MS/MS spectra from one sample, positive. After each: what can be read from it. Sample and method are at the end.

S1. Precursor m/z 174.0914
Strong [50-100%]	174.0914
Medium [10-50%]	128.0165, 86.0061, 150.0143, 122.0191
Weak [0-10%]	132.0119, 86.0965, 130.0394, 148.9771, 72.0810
Best ion formula, uncertain: C11H12NO+. A better scan would help confirm this. Retention 75 s.

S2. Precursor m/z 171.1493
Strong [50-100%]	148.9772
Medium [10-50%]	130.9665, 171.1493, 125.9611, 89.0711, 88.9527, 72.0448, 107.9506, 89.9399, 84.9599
Best ion formula, uncertain: C9H19N2O+. Much of the strong signal is not assigned to this ion. Retention 76 s.

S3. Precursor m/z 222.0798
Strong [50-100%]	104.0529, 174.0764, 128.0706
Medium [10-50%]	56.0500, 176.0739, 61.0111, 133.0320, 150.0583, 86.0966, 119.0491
Likely N-lactoyl-Methionine, CSCCC(NC(=O)C(C)O)C(=O)O (C8H15NO4S, [M+H]+). Class: Carboxylic acids and derivatives. Estimated probability 0.76. Retention 76 s.
Candidates for C8H15NO4S [M+H]+, with the chance of each: N-lactoyl-Methionine, CSCCC(NC(=O)C(C)O)C(=O)O 0.76 | none of these 0.24
Annotated peaks: 56.0500 C3H6N+ | 61.0111 C2H5S+ | 86.0966 C5H12N+ | 104.0529 C4H10NS+ | 119.0491 C8H7O+ | 128.0706 C6H10NO2+ (loss of C2H6O2S) | 133.0320 C5H9O2S+ (*C(CCSC)C(=O)O) | 150.0583 C5H12NO2S+ (*NC(CCSC)C(=O)O) | 174.0764 C7H12NO4+ (loss of CH4S) | 176.0739 C7H14NO2S+ (loss of CH2O2)

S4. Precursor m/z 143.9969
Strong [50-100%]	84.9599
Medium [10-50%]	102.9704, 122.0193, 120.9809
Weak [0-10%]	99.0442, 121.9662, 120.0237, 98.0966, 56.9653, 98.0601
Likely inorganic or metal-containing ion. A better scan would help confirm this. Estimated probability 0.78. Retention 77 s.

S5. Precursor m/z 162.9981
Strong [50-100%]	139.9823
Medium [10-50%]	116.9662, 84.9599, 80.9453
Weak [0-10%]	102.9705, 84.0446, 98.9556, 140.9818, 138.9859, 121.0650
Likely inorganic or metal-containing ion. A better scan would help confirm this. Estimated probability 0.78. Retention 77 s.

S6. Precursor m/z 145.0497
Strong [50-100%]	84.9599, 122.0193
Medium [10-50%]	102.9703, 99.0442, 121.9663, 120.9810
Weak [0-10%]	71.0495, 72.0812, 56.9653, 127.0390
Best ion formula, uncertain: C6H9O4+. A better scan would help confirm this. Much of the strong signal is not assigned to this ion. Retention 77 s.

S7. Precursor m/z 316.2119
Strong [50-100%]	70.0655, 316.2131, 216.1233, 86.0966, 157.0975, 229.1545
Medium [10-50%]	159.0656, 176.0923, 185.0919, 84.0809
Likely formula C16H29NO5 ([M+H]+, ion C16H30NO5+). Estimated probability 0.74. Retention 79 s.
Candidates for C16H29NO5 [M+H]+, with the chance of each: COC(=O)CCC(=O)OCCN1C(C)(C)CC(O)CC1(C)C 0.38 | C=C(CC(=O)OC)OOCCN1C(C)(C)CC(O)CC1(C)C 0.13 | CC1(C)CC(O)CC(C)(C)N1CCOC(=O)CCCC(=O)O (in silico) 0.04 | none of these 0.45
Annotated peaks: 70.0655 C4H8N+ | 84.0809 C5H10N+ | 86.0966 C5H12N+ | 159.0656 C7H11O4+ | 176.0923 C7H14NO4+ | 216.1233 C10H18NO4+ | 316.2131 C16H30NO5+ (precursor)

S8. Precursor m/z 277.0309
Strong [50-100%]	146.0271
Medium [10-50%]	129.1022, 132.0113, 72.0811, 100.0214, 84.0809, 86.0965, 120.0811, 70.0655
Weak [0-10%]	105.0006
Likely formula C9H12N2O4S2 ([M+H]+, ion C9H13N2O4S2+). Class: Carboxylic acids and derivatives. Estimated probability 0.79. Retention 80 s.
Candidates for C9H12N2O4S2 [M+H]+, with the chance of each: O=C(O)C1CSC(CC2NC(C(=O)O)CS2)=N1 (in silico) 0.07 | O=C(O)C1CSC(N2CCC(=S)C2C(=O)O)N1 0.03 | none of these 0.90
Annotated peaks: 70.0655 C4H8N+ | 72.0811 C4H10N+ | 84.0809 C5H10N+ | 100.0214 C4H6NS+ | 105.0006 C3H5O2S+ | 120.0811 C8H10N+ | 129.1022 C6H13N2O+ | 132.0113 C4H6NO2S+ | 146.0271 C5H8NO2S+

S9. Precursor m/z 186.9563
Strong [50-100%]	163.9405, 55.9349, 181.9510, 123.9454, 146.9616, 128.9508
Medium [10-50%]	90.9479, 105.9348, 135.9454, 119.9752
Likely inorganic or metal-containing ion. Estimated probability 0.80. Retention 81 s.

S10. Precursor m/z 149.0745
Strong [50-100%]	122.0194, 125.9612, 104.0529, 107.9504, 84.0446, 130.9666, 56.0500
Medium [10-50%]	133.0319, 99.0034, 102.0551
Best ion formula, uncertain: C5H13N2OS+. The call may need more than this one scan. Much of the strong signal is not assigned to this ion. Retention 82 s.

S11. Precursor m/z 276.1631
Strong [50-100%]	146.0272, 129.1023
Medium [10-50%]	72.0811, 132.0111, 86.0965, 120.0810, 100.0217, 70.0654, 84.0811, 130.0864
Fragments with one fitting formula: 130.0864 C6H12NO2+, 86.0965 C5H12N+, 84.0811 C5H10N+, 72.0811 C4H10N+, 70.0654 C4H8N+. Commonly read as 86.0965 (leucine or isoleucine immonium), 84.0811 (lysine or pipecolate immonium), 70.0654 (proline immonium), though other structures fit. Formula: undetermined. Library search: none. Retention 82 s.

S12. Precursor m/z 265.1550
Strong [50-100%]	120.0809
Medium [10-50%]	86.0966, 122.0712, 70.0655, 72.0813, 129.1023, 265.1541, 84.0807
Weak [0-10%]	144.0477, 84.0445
Likely Phenylalanylvaline, CC(C)C(NC(=O)C(N)Cc1ccccc1)C(=O)O or a close isomer (C14H20N2O3, [M+H]+). Class: Carboxylic acids and derivatives. Estimated probability 0.85. Retention 83 s.
Candidates for C14H20N2O3 [M+H]+, with the chance of each: Phenylalanylvaline, CC(C)C(NC(=O)C(N)Cc1ccccc1)C(=O)O 0.85 | none of these 0.15
Annotated peaks: 70.0655 C4H8N+ | 72.0813 C4H10N+ | 84.0445 C4H6NO+ | 84.0807 C5H10N+ | 86.0966 C5H12N+ | 120.0809 C8H10N+ | 129.1023 C6H13N2O+ | 265.1541 C14H21N2O3+ (precursor)

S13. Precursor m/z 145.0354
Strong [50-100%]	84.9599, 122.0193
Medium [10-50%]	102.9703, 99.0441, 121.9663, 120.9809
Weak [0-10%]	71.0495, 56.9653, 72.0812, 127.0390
Fragments with one fitting formula: 99.0441 C5H7O2+, 71.0495 C4H7O+. Formula: undetermined. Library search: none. Retention 84 s.

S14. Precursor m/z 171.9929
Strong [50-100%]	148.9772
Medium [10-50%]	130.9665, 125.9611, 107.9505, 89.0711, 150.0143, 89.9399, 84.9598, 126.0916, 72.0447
Likely inorganic or metal-containing ion. Estimated probability 0.80. Retention 85 s.

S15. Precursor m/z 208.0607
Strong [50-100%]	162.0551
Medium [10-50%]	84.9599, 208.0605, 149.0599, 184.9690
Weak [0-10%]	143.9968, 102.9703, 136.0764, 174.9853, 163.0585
Likely calcium adduct ion: CaC4H14N3O4+. Estimated probability 0.60. Retention 85 s.

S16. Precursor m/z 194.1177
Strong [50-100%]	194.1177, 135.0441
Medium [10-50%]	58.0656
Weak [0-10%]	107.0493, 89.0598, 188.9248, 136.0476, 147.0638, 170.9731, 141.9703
Tentatively (4-carboxyphenyl)methyl-trimethylazanium, C[N+](C)(C)Cc1ccc(C(=O)O)cc1 (C11H16NO2, [M]+). Estimated probability 0.57. Retention 85 s.
Candidates for C11H16NO2 [M]+, with the chance of each: (4-carboxyphenyl)methyl-trimethylazanium, C[N+](C)(C)Cc1ccc(C(=O)O)cc1 0.57 | (3-carboxyphenyl)methyl-trimethylazanium, C[N+](C)(C)Cc1cccc(C(=O)O)c1 0.06 | none of these 0.37
Annotated peaks: 58.0656 C3H8N+ | 107.0493 C7H7O+ (loss of C4H9NO) | 135.0441 C8H7O2+ (loss of C3H9N) | 194.1177 C11H16NO2+ (precursor)

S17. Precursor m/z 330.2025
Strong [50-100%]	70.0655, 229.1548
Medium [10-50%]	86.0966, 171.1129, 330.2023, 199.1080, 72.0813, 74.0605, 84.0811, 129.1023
Likely formula C15H27N3O5 ([M+H]+, ion C15H28N3O5+). Class: Carboxylic acids and derivatives. Estimated probability 1.00. Retention 85 s.
Candidates for C15H27N3O5 [M+H]+, with the chance of each: Thr-Pro-Ile, CCC(C)C(NC(=O)C1CCCN1C(=O)C(N)C(C)O)C(=O)O 0.27 | Thr-Pro-Leu, CC(C)CC(NC(=O)C1CCCN1C(=O)C(N)C(C)O)C(=O)O 0.15 | none of these 0.58
Annotated peaks: 70.0655 C4H8N+ | 72.0813 C4H10N+ | 74.0605 C3H8NO+ | 84.0811 C5H10N+ | 86.0966 C5H12N+ | 129.1023 C6H13N2O+ | 171.1129 C8H15N2O2+ | 199.1080 C9H15N2O3+ | 229.1548 C11H21N2O3+ | 330.2023 C15H28N3O5+ (precursor)

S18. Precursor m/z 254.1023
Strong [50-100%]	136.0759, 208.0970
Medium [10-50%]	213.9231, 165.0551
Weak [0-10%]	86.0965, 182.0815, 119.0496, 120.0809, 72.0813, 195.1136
Likely N-Lactoyl-tyrosine (N-Lac-Tyr), CC(O)C(=O)NC(Cc1ccc(O)cc1)C(=O)O (C12H15NO5, [M+H]+). Class: Carboxylic acids and derivatives. Estimated probability 0.88. Retention 86 s.
Candidates for C12H15NO5 [M+H]+, with the chance of each: N-Lactoyl-tyrosine (N-Lac-Tyr), CC(O)C(=O)NC(Cc1ccc(O)cc1)C(=O)O 0.88 | none of these 0.12
Annotated peaks: 86.0965 C5H12N+ | 119.0496 C8H7O+ | 120.0809 C8H10N+ phenylalanine immonium | 136.0759 C8H10NO+ tyrosine immonium | 165.0551 C9H9O3+ (*C(Cc1ccc(O)cc1)C(=O)O) | 182.0815 C9H12NO3+ (*NC(Cc1ccc(O)cc1)C(=O)O) | 208.0970 C11H14NO3+ (loss of CH2O2)

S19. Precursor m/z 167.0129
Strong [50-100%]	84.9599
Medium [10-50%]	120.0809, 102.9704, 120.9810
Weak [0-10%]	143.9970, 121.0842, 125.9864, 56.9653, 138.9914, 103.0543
Likely calcium adduct ion: CaC5H7N2O2+. Estimated probability 0.86. Retention 86 s.

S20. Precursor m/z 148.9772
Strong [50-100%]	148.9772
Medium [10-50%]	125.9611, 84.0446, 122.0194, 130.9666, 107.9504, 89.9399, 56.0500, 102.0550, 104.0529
Likely iron adduct ion: FeC2H7NO3+. Estimated probability 0.97. Retention 86 s.

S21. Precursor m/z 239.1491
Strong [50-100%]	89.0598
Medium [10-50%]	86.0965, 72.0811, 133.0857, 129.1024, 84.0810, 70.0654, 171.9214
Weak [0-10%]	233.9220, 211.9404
Fragments with one fitting formula: 133.0857 C6H13O3+, 129.1024 C6H13N2O+, 89.0598 C4H9O2+, 86.0965 C5H12N+, 84.0810 C5H10N+, 72.0811 C4H10N+, 70.0654 C4H8N+. Commonly read as 133.0857 (polyethylene glycol unit), 89.0598 (polyethylene glycol unit), 86.0965 (leucine or isoleucine immonium), though other structures fit. Formula: undetermined. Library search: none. Retention 86 s.

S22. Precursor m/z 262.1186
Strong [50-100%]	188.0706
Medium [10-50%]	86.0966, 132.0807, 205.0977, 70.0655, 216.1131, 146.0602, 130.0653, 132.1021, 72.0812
Likely Glycyl-tryptophan, NCC(=O)NC(Cc1c[nH]c2ccccc12)C(=O)O or a close isomer (C13H15N3O3, [M+H]+). Class: Carboxylic acids and derivatives. Estimated probability 0.74. Retention 87 s.
Candidates for C13H15N3O3 [M+H]+, with the chance of each: Glycyl-tryptophan, NCC(=O)NC(Cc1c[nH]c2ccccc12)C(=O)O 0.74 | none of these 0.26
Annotated peaks: 70.0655 C4H8N+ | 72.0812 C4H10N+ | 86.0966 C5H12N+ | 130.0653 C9H8N+ | 132.0807 C9H10N+ | 146.0602 C9H8NO+ | 188.0706 C11H10NO2+ (loss of C2H6N2O) | 205.0977 C11H13N2O2+ (loss of C2H3NO) | 216.1131 C12H14N3O+ (loss of CH2O2)

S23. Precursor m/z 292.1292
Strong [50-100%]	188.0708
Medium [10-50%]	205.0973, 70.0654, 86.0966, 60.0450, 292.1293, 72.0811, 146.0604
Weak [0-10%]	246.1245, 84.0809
Likely NC(CO)C(=O)NC(Cc1c[nH]c2ccccc12)C(=O)O or a close isomer (C14H17N3O4, [M+H]+). Class: Carboxylic acids and derivatives. Estimated probability 0.72. Retention 87 s.
Candidates for C14H17N3O4 [M+H]+, with the chance of each: NC(CO)C(=O)NC(Cc1c[nH]c2ccccc12)C(=O)O 0.72 | none of these 0.28
Annotated peaks: 60.0450 C2H6NO+ | 70.0654 C4H8N+ | 72.0811 C4H10N+ | 84.0809 C5H10N+ | 86.0966 C5H12N+ | 146.0604 C9H8NO+ | 188.0708 C11H10NO2+ | 205.0973 C11H13N2O2+ (loss of C3H5NO2) | 246.1245 C13H16N3O2+ (loss of CH2O2) | 292.1293 C14H18N3O4+ (precursor)

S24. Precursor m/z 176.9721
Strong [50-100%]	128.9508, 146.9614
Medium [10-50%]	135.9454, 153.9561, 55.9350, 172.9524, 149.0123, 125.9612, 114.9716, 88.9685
Likely inorganic or metal-containing ion. Estimated probability 0.80. Retention 89 s.

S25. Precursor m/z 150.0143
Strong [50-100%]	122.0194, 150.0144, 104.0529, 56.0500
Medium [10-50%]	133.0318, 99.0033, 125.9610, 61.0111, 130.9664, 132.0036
Losses from the precursor: H2O to 132.0036, CO to 122.0194. Formula: undetermined. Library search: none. Retention 90 s.

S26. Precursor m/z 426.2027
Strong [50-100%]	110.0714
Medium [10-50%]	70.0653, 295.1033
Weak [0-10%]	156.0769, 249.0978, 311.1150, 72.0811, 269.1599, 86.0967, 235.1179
Fragments with one fitting formula: 156.0769 C6H10N3O2+, 110.0714 C5H8N3+, 72.0811 C4H10N+, 70.0653 C4H8N+. Commonly read as 110.0714 (histidine immonium), 70.0653 (proline immonium), though other structures fit. Formula: undetermined. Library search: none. Retention 91 s.

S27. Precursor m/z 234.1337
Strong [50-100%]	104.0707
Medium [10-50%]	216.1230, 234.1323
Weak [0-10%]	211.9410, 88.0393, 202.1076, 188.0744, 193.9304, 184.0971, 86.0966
Tentatively Methyl pantothenate, COC(=O)CCNC(=O)C(O)C(C)(C)CO (C10H19NO5, [M+H]+). Class: Carboxylic acids and derivatives. Estimated probability 0.62. Retention 92 s.
Candidates for C10H19NO5 [M+H]+, with the chance of each: Methyl pantothenate, COC(=O)CCNC(=O)C(O)C(C)(C)CO 0.62 | none of these 0.38
Annotated peaks: 86.0966 C5H12N+ | 88.0393 C3H6NO2+ | 104.0707 C4H10NO2+ | 184.0971 C9H14NO3+ (loss of CH6O2) | 202.1076 C9H16NO4+ (loss of CH4O) | 216.1230 C10H18NO4+ (loss of H2O) | 234.1323 C10H20NO5+ (precursor)

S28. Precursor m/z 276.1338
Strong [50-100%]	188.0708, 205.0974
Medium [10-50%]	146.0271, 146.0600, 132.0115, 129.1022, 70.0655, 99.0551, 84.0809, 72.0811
Likely Alanyl-tryptophan, CC(N)C(=O)NC(Cc1c[nH]c2ccccc12)C(=O)O or a close isomer (C14H17N3O3, [M+H]+). Class: Carboxylic acids and derivatives. Estimated probability 0.76. Retention 93 s.
Candidates for C14H17N3O3 [M+H]+, with the chance of each: Alanyl-tryptophan, CC(N)C(=O)NC(Cc1c[nH]c2ccccc12)C(=O)O 0.76 | none of these 0.24
Annotated peaks: 70.0655 C4H8N+ | 72.0811 C4H10N+ | 84.0809 C5H10N+ | 99.0551 C4H7N2O+ | 129.1022 C6H13N2O+ | 146.0600 C9H8NO+ | 188.0708 C11H10NO2+ (loss of C3H8N2O) | 205.0974 C11H13N2O2+ (loss of C3H5NO)

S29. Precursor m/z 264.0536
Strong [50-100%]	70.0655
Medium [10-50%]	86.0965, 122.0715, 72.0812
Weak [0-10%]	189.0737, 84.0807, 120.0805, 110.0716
Best ion formula, uncertain: C9H14NO6S+. This ion alone may not settle the call. Estimated probability 0.84. Retention 94 s.

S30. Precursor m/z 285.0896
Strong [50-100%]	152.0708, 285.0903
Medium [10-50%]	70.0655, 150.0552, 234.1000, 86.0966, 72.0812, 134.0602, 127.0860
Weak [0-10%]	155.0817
Fragments with one fitting formula: 155.0817 C7H11N2O2+, 152.0708 C8H10NO2+, 86.0966 C5H12N+, 72.0812 C4H10N+, 70.0655 C4H8N+. Commonly read as 86.0966 (leucine or isoleucine immonium), 70.0655 (proline immonium), though other structures fit. Candidate ion formulas, none certain: C12H17N2O4S+ (73% of fragment height). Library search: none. Retention 94 s.

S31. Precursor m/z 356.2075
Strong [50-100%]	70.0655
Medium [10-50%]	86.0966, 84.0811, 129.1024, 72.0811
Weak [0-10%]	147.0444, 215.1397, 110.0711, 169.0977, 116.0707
Fragments with one fitting formula: 169.0977 C8H13N2O2+, 129.1024 C6H13N2O+, 110.0711 C5H8N3+, 86.0966 C5H12N+, 84.0811 C5H10N+, 72.0811 C4H10N+, 70.0655 C4H8N+. Commonly read as 86.0966 (leucine or isoleucine immonium), 84.0811 (lysine or pipecolate immonium), 70.0655 (proline immonium), though other structures fit. Candidate ion formulas, none certain: C18H30NO6+ (69% of fragment height). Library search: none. Retention 97 s.

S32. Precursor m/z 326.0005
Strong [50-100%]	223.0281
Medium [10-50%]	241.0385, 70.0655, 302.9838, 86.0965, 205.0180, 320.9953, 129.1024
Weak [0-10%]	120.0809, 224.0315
Fragments with one fitting formula: 120.0809 C8H10N+, 86.0965 C5H12N+, 70.0655 C4H8N+. Commonly read as 86.0965 (leucine or isoleucine immonium), 70.0655 (proline immonium), though other structures fit. Formula: undetermined. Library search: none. Retention 97 s.

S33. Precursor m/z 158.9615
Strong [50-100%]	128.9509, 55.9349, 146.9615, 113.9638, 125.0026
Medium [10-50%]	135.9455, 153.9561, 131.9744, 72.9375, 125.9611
Likely inorganic or metal-containing ion. Estimated probability 0.80. Retention 98 s.

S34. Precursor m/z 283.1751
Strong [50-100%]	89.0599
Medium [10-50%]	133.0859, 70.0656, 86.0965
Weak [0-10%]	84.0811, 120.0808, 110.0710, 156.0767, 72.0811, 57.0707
Fragments with one fitting formula: 156.0767 C6H10N3O2+, 133.0859 C6H13O3+, 120.0808 C8H10N+, 110.0710 C5H8N3+, 89.0599 C4H9O2+, 86.0965 C5H12N+, 84.0811 C5H10N+, 72.0811 C4H10N+, 70.0656 C4H8N+. Commonly read as 133.0859 (polyethylene glycol unit), 89.0599 (polyethylene glycol unit), 86.0965 (leucine or isoleucine immonium), though other structures fit. Formula: undetermined. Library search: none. Retention 99 s.
